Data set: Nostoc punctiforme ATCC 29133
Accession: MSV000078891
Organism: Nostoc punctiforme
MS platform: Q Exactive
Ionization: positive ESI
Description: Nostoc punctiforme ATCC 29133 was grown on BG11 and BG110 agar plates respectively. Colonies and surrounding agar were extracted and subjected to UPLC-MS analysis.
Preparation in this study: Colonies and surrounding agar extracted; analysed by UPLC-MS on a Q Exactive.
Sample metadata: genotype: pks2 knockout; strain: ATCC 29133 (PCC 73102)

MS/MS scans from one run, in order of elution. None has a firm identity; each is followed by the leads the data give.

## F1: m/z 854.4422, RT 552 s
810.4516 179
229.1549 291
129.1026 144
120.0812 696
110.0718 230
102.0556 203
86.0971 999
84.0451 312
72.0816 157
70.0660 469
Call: By mass alone: 102.0556 C4H8NO2+, 86.0971 C5H12N+, 84.0451 C4H6NO+, 72.0816 C4H10N+, 70.0660 C4H8N+. Possible markers: 86.0971 (leucine or isoleucine immonium), 84.0451 (glutamate or glutamine fragment), 70.0660 (proline immonium).

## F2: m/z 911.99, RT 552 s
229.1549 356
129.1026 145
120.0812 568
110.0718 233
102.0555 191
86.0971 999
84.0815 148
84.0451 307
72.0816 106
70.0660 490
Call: By mass alone: 102.0555 C4H8NO2+, 86.0971 C5H12N+, 84.0815 C5H10N+, 84.0451 C4H6NO+, 72.0816 C4H10N+, 70.0660 C4H8N+. Possible markers: 86.0971 (leucine or isoleucine immonium), 84.0451 (glutamate or glutamine fragment), 70.0660 (proline immonium).

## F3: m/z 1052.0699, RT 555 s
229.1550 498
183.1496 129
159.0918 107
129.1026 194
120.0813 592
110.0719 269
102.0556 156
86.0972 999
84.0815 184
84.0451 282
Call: By mass alone: 159.0918 C10H11N2+, 102.0556 C4H8NO2+, 86.0972 C5H12N+, 84.0815 C5H10N+, 84.0451 C4H6NO+. Possible markers: 86.0972 (leucine or isoleucine immonium), 84.0815 (lysine or pipecolate immonium), 84.0451 (glutamate or glutamine fragment).
